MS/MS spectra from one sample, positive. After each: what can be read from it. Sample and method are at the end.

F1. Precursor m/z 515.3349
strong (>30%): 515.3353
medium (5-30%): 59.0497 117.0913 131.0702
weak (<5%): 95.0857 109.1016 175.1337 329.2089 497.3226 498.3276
Ion C29H48NaO6+, likely [M+Na]+ of C29H48O6; structure open. Retention 251 s.
Peak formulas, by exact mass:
  59.0497 C3H7O+
  95.0857 C7H11+
  109.1016 C8H13+
  117.0913 C6H13O2+
  131.0702 C6H11O3+
  175.1337 C9H19O3+
  329.2089 C19H30NaO3+
  497.3226 C29H46NaO5+
  515.3353 C29H48NaO6+ (precursor)

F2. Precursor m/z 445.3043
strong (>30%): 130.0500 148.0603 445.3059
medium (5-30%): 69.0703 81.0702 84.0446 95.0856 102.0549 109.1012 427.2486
Ion C24H42N2NaO4+, likely [M+Na]+ of C24H42N2O4; structure open. This ion alone may not settle the call. Retention 253 s.
Peak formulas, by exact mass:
  69.0703 C5H9+
  81.0702 C6H9+
  84.0446 C4H6NO+
  95.0856 C7H11+
  102.0549 C4H8NO2+
  109.1012 C8H13+
  130.0500 C5H8NO3+
  148.0603 C5H10NO4+
  445.3059 C24H42N2NaO4+ (precursor)

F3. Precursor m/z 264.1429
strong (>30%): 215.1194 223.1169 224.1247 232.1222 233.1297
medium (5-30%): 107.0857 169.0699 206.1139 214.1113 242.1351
Fragments with one fitting formula: 107.0857 C8H11+. Formula: undetermined. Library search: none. Retention 254 s.

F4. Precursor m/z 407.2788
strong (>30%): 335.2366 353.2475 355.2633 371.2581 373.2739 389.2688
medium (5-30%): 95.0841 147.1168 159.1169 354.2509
The ion is C24H39O5+. Class: Steroids and steroid derivatives. Retention 254 s.
Peak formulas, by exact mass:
  147.1168 C11H15+
  159.1169 C12H15+
  335.2366 C24H31O+
  353.2475 C24H33O2+
  371.2581 C24H35O3+
  389.2688 C24H37O4+

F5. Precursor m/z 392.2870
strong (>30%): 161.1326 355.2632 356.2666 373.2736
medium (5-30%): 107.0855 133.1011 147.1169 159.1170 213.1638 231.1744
Ion C24H39O4+, likely [M+H]+ of C24H38O4; structure open. Class: Steroids and steroid derivatives. What was isolated is the M+1 isotope of that ion. Retention 255 s.

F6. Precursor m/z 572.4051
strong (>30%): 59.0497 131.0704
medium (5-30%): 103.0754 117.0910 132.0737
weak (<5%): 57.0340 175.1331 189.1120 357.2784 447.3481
Fragments with one fitting formula: 59.0497 C3H7O+. Tentative formulas, best first: C33H54N3O5+, score 0.23. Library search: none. Retention 259 s.

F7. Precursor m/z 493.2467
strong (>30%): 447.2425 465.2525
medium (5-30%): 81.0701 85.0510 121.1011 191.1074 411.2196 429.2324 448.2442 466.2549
Neutral losses: CO to 465.2525, CH2O2 to 447.2425. Fragments with one fitting formula: 121.1011 C9H13+, 81.0701 C6H9+. Tentative formulas, best first: C24H37N4O5S+, score 0.20. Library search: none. Retention 259 s.

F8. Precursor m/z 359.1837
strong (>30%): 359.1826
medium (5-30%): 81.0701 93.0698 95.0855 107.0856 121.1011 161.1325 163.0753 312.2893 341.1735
Ion C19H28NaO5+, likely [M+Na]+ of C19H28O5; structure open. Retention 261 s.
Peak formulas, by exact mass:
  81.0701 C6H9+
  93.0698 C7H9+
  95.0855 C7H11+
  107.0856 C8H11+
  121.1011 C9H13+
  161.1325 C12H17+
  163.0753 C10H11O2+
  341.1735 C19H26NaO4+
  359.1826 C19H28NaO5+ (precursor)

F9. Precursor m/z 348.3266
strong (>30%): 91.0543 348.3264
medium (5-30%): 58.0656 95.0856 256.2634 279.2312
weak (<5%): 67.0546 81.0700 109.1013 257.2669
Ion C23H42NO+, likely [M]+ of C23H42NO; structure open. Retention 261 s.
Chance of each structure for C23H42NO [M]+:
  17% C[N+](C)(CCCCCCCCCCCCCCO)Cc1ccccc1 (in silico)
  83% not listed
Peak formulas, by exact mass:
  58.0656 C3H8N+
  67.0546 C5H7+
  81.0700 C6H9+
  91.0543 C7H7+
  95.0856 C7H11+
  109.1013 C8H13+
  256.2634 C16H34NO+
  348.3264 C23H42NO+ (precursor)

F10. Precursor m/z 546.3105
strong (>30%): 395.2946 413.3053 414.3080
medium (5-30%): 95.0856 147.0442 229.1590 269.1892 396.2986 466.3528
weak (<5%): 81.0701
Tentative composition C27H48NO8S+. A better scan would help confirm this. Retention 261 s.

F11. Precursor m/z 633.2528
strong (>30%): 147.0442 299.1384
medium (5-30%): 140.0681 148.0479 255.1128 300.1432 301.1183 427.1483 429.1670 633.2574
Tentative composition C33H37N4O9+. Retention 262 s.
Peak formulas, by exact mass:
  147.0442 C9H7O2+
  255.1128 C15H15N2O2+
  299.1384 C17H19N2O3+
  301.1183 C16H17N2O4+
  429.1670 C22H25N2O7+
  633.2574 C33H37N4O9+ (precursor)

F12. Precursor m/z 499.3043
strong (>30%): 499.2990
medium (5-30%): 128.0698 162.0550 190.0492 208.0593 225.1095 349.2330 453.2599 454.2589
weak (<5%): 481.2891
Formula: undetermined. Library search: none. Retention 262 s.

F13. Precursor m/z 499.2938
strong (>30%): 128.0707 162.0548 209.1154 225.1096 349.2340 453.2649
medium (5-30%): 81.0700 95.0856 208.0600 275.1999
Fragments with one fitting formula: 95.0856 C7H11+, 81.0700 C6H9+. Formula: undetermined. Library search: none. Retention 263 s.

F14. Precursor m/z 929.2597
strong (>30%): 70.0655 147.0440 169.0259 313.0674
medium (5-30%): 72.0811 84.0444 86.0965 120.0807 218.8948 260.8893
Fragments with one fitting formula: 86.0965 C5H12N+, 84.0444 C4H6NO+, 72.0811 C4H10N+, 70.0655 C4H8N+. Formula: undetermined. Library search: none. Retention 264 s.

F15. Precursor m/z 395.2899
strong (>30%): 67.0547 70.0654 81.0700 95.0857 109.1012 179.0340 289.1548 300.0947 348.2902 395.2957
Fragments with one fitting formula: 109.1012 C8H13+, 95.0857 C7H11+, 81.0700 C6H9+, 70.0654 C4H8N+, 67.0547 C5H7+. Formula: undetermined. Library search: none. Retention 264 s.

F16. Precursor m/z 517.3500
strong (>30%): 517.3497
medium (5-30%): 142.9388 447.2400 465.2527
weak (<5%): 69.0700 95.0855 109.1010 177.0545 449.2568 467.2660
Fragments with one fitting formula: 109.1010 C8H13+, 95.0855 C7H11+, 69.0700 C5H9+. Formula: undetermined. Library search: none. Retention 265 s.

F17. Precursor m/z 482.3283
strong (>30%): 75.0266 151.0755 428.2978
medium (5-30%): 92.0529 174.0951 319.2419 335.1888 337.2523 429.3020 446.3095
[M+H]+ of C27H47NO4S; a weak lead is CSCCNC(=O)CCC(C)C1CCC2C3C(O)CC4CC(O)CCC4(C)C3CC(O)C12C or something close to it. Retention 267 s.
Chance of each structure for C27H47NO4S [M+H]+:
  40% CSCCNC(=O)CCC(C)C1CCC2C3C(O)CC4CC(O)CCC4(C)C3CC(O)C12C
  13% CSCCNC(=O)CCC(C)C1CCC2C3C(O)C(O)C4CC(O)CCC4(C)C3CCC12C
  47% not listed
Peak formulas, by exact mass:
  75.0266 C3H7S+
  92.0529 C3H10NS+
  151.0755 C9H11O2+
  174.0951 C8H16NOS+
  319.2419 C24H31+
  337.2523 C24H33O+
  428.2978 C27H42NOS+
  446.3095 C27H44NO2S+

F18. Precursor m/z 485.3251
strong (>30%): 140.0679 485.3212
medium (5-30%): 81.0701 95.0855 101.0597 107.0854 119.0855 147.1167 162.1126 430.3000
Fragments with one fitting formula: 162.1126 C7H16NO3+, 147.1167 C11H15+, 119.0855 C9H11+, 107.0854 C8H11+, 95.0855 C7H11+, 81.0701 C6H9+. Formula: undetermined. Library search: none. Retention 267 s.

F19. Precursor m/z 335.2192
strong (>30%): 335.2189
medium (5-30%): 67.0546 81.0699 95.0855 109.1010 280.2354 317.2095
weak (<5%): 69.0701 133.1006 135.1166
Tentative composition C18H32NaO4+. Retention 268 s.
Peak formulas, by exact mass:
  67.0546 C5H7+
  69.0701 C5H9+
  81.0699 C6H9+
  95.0855 C7H11+
  109.1010 C8H13+
  133.1006 C10H13+
  135.1166 C10H15+
  317.2095 C18H30NaO3+
  335.2189 C18H32NaO4+ (precursor)

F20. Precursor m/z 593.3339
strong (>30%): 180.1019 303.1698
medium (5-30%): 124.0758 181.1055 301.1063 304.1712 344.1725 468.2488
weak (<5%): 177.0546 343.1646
[M+H]+ of C33H44N4O6; best candidate, uncertain: Urobilinogen, CCC1=C(C)C(Cc2[nH]c(Cc3[nH]c(CC4NC(=O)C(C)=C4CC)c(C)c3CCC(=O)O)c(CCC(=O)O)c2C)NC1=O. Class: Tetrapyrroles and derivatives. Retention 269 s.
Chance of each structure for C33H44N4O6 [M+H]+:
  64% Urobilinogen, CCC1=C(C)C(Cc2[nH]c(Cc3[nH]c(CC4NC(=O)C(C)=C4CC)c(C)c3CCC(=O)O)c(CCC(=O)O)c2C)NC1=O
  6% CCC1=C(C)C(Cc2[nH]c(Cc3[nH]c(CC4NC(=O)C(CC)=C4C)c(C)c3CCC(=O)O)c(CCC(=O)O)c2C)NC1=O
  30% not listed
Peak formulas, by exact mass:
  124.0758 C7H10NO+
  180.1019 C10H14NO2+
  301.1063 C17H17O5+
  303.1698 C17H23N2O3+
  468.2488 C26H34N3O5+

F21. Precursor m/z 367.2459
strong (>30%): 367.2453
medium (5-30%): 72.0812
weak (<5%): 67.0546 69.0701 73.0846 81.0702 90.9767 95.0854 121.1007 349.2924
Tentative composition C19H36NaO5+. A better scan would help confirm this. Retention 269 s.

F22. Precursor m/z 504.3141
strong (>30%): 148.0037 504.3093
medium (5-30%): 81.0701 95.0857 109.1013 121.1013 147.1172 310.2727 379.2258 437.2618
Tentative composition C27H47NNaO4S+. This ion alone may not settle the call. Retention 269 s.
Peak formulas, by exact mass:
  81.0701 C6H9+
  95.0857 C7H11+
  109.1013 C8H13+
  121.1013 C9H13+
  147.1172 C11H15+
  379.2258 C20H36NaO3S+
  504.3093 C27H47NNaO4S+ (precursor)

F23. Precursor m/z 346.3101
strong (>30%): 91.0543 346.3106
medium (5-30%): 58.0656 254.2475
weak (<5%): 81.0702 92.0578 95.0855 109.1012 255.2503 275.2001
[M]+ of C23H40NO; a weak lead is CC(=O)CCCCCCCCCCCC[N+](C)(C)Cc1ccccc1 or something close to it. Class: Benzene and substituted derivatives. Retention 270 s.
Chance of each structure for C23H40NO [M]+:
  69% CC(=O)CCCCCCCCCCCC[N+](C)(C)Cc1ccccc1
  31% not listed
Peak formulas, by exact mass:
  58.0656 C3H8N+
  81.0702 C6H9+
  91.0543 C7H7+
  95.0855 C7H11+
  109.1012 C8H13+
  254.2475 C16H32NO+
  346.3106 C23H40NO+ (precursor)

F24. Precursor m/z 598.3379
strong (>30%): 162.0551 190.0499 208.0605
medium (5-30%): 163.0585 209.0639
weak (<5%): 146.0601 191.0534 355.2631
Tentative formulas, best first: C31H52NO8S+, score 0.19. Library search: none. Retention 271 s.

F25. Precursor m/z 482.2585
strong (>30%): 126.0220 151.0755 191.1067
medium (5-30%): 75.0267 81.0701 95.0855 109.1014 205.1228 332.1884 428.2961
Ion C25H40NO6S+, likely [M+H]+ of C25H39NO6S; structure open. Retention 271 s.
Chance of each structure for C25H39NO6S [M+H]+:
  15% CC(=CCCC1(C)CCc2cc(O)c(C)c(C)c2O1)CCCC(C)C(=O)NCCS(=O)(=O)O (in silico)
  85% not listed
Peak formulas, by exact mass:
  75.0267 C3H7S+
  81.0701 C6H9+
  95.0855 C7H11+
  109.1014 C8H13+
  126.0220 C2H8NO3S+
  151.0755 C9H11O2+
  191.1067 C12H15O2+
  205.1228 C13H17O2+
  332.1884 C16H30NO4S+

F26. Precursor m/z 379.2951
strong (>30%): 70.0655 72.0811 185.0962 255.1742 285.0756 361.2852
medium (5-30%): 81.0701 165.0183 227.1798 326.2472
Ion C22H39N2O3+, likely [M+H]+ of C22H38N2O3; structure open. Retention 272 s.
Peak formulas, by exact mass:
  70.0655 C4H8N+
  72.0811 C4H10N+
  81.0701 C6H9+
  185.0962 C13H13O+
  326.2472 C22H32NO+
  361.2852 C22H37N2O2+

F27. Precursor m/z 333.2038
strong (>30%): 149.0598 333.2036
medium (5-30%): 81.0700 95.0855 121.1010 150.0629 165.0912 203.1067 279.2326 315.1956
Ion C18H30NaO4+, likely [M+Na]+ of C18H30O4; structure open. Retention 272 s.
Peak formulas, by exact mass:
  81.0700 C6H9+
  95.0855 C7H11+
  121.1010 C9H13+
  149.0598 C9H9O2+
  165.0912 C10H13O2+
  333.2036 C18H30NaO4+ (precursor)

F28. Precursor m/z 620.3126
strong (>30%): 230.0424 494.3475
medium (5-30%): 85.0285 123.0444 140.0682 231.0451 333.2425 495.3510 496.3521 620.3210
Fragments with one fitting formula: 123.0444 C7H7O2+, 85.0285 C4H5O2+. Formula: undetermined. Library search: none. Retention 273 s.

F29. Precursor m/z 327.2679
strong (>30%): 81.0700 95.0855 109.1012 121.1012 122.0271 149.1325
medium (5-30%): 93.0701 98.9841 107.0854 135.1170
Tentative composition C23H35O+. A better scan would help confirm this. Retention 273 s.
Peak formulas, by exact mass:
  81.0700 C6H9+
  93.0701 C7H9+
  95.0855 C7H11+
  107.0854 C8H11+
  109.1012 C8H13+
  121.1012 C9H13+
  135.1170 C10H15+
  149.1325 C11H17+

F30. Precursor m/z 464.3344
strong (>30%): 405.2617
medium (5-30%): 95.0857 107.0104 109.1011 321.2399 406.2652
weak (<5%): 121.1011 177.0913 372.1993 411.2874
Ion C25H47NNaO5+, likely [M+Na]+ of C25H47NO5; structure open. Retention 275 s.
Peak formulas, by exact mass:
  95.0857 C7H11+
  107.0104 C4H4NaO2+
  109.1011 C8H13+
  177.0913 C11H13O2+
  321.2399 C18H34NaO3+
  405.2617 C22H38NaO5+

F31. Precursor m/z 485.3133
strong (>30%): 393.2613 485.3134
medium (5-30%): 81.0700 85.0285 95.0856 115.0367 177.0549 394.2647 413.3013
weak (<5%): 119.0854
Fragments with one fitting formula: 119.0854 C9H11+, 95.0856 C7H11+, 85.0285 C4H5O2+, 81.0700 C6H9+. Formula: undetermined. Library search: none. Retention 275 s.

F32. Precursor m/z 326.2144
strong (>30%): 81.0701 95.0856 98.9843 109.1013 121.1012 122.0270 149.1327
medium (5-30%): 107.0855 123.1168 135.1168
The ion is C18H32NO2S+. Class: Prenol lipids. Retention 275 s.
Peak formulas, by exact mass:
  81.0701 C6H9+
  95.0856 C7H11+
  107.0855 C8H11+
  109.1013 C8H13+
  121.1012 C9H13+
  122.0270 C3H8NO2S+
  123.1168 C9H15+
  135.1168 C10H15+
  149.1327 C11H17+

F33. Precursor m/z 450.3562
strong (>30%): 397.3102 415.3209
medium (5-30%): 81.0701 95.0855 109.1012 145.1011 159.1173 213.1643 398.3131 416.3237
Ion C27H48NO4+, likely [M+NH4]+ of C27H44O4; structure open. Class: Steroids and steroid derivatives. Retention 275 s.
Chance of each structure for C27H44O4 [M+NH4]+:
  17% 3beta,7alpha-Dihydroxy-5-cholestenoate, CC(CCCC(C)C1CCC2C3C(O)C=C4CC(O)CCC4(C)C3CCC12C)C(=O)O
  3% CC(CCCC(C)C1CCC2C3=CCC4CC(O)CCC4(C)C3CC(O)C21C)C(=O)O (in silico)
  80% not listed
Peak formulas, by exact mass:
  81.0701 C6H9+
  95.0855 C7H11+
  109.1012 C8H13+
  145.1011 C11H13+
  159.1173 C12H15+
  213.1643 C16H21+
  397.3102 C27H41O2+
  415.3209 C27H43O3+

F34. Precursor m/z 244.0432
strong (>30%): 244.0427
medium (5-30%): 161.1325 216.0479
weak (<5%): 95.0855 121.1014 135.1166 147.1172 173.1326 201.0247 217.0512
Tentative composition C13H10NO2S+. A better scan would help confirm this. Retention 277 s.

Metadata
Organism: Mus musculus
Instrument: Q Exactive
Material: feces
Strain: C57BL/6N
Method: C18 UHPLC, Q Exactive, positive mode
Dataset: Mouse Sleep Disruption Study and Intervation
Tags: Sleep Disruption
